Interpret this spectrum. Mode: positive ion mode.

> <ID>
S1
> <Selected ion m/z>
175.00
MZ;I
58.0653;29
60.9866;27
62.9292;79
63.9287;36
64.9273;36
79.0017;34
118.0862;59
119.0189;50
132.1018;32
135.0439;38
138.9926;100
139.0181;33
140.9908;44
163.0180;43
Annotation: Likely inorganic or metal-containing ion. This scan alone may not settle the call. Confidence 0.78. Retention time: 4.1 min.

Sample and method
Organism listed for the study: Air samples (PM2.5)
Mass spectrometer: Q Exactive HF-X
Material: PM2.5 air particulate
Extract: water (water-soluble organic compounds)
Title: MCOH LC-Orbitrap HRMS ESI+ WSOC Dataset
